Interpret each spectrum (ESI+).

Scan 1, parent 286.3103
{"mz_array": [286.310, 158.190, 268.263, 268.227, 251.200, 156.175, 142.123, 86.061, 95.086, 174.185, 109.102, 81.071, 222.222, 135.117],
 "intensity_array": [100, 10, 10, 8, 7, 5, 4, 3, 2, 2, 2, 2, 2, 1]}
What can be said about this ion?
The ion is C18H40NO+. Eluted at 9.4 min.

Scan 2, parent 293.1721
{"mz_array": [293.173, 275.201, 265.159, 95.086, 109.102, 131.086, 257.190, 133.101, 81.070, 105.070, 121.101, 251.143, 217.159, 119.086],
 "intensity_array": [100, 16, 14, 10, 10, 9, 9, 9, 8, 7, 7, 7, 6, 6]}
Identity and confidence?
Ion C15H26NaO4+, likely [M+Na]+ of C15H26O4; structure open. Estimated probability 0.78. Eluted at 9.9 min.
Peak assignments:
- 293.173 = C15H26NaO4+ (precursor)
- 217.159 = C15H21O+ (loss of H5NaO3)
- 133.101 = C10H13+
- 131.086 = C10H11+
- 121.101 = C9H13+
- 119.086 = C9H11+
- 109.102 = C8H13+
- 105.070 = C8H9+
- 95.086 = C7H11+
- 81.070 = C6H9+

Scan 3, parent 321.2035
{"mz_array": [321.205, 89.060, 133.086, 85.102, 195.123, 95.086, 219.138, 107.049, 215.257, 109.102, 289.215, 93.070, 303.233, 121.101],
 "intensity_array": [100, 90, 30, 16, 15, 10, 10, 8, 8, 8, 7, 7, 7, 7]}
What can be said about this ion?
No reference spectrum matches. Candidate ion formulas, none certain: C17H30NaO4+, score 0.14. By mass alone: 121.101 C9H13+, 109.102 C8H13+, 107.049 C7H7O+, 95.086 C7H11+, 93.070 C7H9+, 89.060 C4H9O2+, 85.102 C6H13+. Possible markers: 89.060 (polyethylene glycol unit). Eluted at 10.0 min.

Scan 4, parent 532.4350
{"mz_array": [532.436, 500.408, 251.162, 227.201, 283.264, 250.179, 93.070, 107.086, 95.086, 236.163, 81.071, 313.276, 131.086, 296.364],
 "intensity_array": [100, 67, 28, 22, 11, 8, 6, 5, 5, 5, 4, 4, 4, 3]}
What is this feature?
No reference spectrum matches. No confident formula. By mass alone: 131.086 C10H11+, 107.086 C8H11+, 95.086 C7H11+, 93.070 C7H9+, 81.071 C6H9+. Eluted at 11.8 min.

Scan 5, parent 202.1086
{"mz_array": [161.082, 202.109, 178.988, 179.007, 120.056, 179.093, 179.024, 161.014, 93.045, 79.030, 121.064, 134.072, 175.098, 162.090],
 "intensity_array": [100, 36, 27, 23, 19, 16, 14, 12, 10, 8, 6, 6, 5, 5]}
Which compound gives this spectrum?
Best ion formula, uncertain: C10H12N5+. Estimated probability 0.76. Eluted at 12.0 min.
Peak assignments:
- 202.109 = C10H12N5+ (precursor)
- 175.098 = C9H11N4+ (loss of HCN)
- 161.082 = C8H9N4+ (loss of C2H3N)
- 134.072 = C7H8N3+ (loss of C3H4N2)
- 120.056 = C6H6N3+ (loss of C4H6N2)
- 93.045 = C5H5N2+
- 79.030 = C4H3N2+

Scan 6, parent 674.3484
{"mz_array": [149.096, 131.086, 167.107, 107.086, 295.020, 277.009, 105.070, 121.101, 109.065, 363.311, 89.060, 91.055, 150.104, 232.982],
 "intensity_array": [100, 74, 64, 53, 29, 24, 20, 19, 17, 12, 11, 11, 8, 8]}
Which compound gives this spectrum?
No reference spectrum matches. No confident formula. By mass alone: 131.086 C10H11+, 121.101 C9H13+, 109.065 C7H9O+, 107.086 C8H11+, 105.070 C8H9+, 91.055 C7H7+, 89.060 C4H9O2+. Eluted at 12.0 min.

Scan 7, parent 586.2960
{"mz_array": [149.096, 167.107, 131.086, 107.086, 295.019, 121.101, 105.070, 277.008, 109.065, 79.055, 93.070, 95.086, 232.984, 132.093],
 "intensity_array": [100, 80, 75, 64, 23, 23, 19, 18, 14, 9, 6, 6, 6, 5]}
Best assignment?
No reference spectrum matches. Candidate ion formulas, none certain: C27H44N3O11+, score 0.16. By mass alone: 131.086 C10H11+, 121.101 C9H13+, 109.065 C7H9O+, 107.086 C8H11+, 105.070 C8H9+, 95.086 C7H11+, 93.070 C7H9+, 79.055 C6H7+. Eluted at 12.1 min.

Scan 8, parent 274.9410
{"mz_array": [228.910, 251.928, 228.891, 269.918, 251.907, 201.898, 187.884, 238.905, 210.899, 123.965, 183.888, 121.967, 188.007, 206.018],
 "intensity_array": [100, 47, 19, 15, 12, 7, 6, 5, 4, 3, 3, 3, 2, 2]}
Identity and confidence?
Likely inorganic or metal-containing ion. Estimated probability 0.80. Eluted at 12.2 min.

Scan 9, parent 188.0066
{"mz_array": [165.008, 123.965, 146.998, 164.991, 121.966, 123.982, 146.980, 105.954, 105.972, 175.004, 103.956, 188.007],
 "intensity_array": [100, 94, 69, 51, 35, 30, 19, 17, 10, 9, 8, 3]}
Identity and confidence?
Likely inorganic or metal-containing ion. Estimated probability 0.80. Eluted at 13.0 min.

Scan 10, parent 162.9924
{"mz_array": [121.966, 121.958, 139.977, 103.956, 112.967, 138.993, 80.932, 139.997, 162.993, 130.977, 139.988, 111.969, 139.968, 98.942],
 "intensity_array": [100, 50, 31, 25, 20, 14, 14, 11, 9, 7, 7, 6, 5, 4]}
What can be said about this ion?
Likely inorganic or metal-containing ion. Estimated probability 0.80. Eluted at 13.1 min.

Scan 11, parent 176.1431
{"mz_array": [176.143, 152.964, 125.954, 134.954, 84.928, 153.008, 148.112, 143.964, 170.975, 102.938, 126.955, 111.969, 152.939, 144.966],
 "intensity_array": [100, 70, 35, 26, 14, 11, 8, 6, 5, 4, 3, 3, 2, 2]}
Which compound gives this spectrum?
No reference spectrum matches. No confident formula. Losses from the precursor: C2H4 to 148.112. By mass alone: 148.112 C10H14N+. Eluted at 13.1 min.

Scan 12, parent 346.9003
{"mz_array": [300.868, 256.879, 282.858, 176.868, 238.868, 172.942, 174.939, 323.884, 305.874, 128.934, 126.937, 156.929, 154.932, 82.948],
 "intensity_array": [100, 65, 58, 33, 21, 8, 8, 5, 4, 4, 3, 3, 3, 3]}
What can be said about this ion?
Likely inorganic or metal-containing ion. Estimated probability 0.80. Eluted at 13.1 min.

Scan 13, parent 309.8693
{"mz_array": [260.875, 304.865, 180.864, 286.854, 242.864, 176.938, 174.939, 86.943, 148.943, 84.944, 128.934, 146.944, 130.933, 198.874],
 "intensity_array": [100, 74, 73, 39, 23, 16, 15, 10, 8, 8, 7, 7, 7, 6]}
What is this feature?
Likely inorganic or metal-containing ion. Estimated probability 0.80. Eluted at 13.1 min.

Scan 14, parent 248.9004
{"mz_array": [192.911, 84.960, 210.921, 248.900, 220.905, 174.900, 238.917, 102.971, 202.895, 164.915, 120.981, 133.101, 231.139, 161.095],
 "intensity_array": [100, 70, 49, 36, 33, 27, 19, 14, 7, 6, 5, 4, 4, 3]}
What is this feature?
Likely inorganic or metal-containing ion. Estimated probability 0.80. Eluted at 14.5 min.

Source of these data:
Source given for the study: environmental samples
MS platform: Q Exactive
Preparation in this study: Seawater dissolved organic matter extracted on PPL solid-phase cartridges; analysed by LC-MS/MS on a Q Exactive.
Extract: PPL solid phase extraction
Material: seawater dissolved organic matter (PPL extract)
Setting: coastal survey (MBHUI)
Study: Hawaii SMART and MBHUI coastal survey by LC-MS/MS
Keywords: DOM, Hawaii, Non-targeted LC-MS/MS
MassIVE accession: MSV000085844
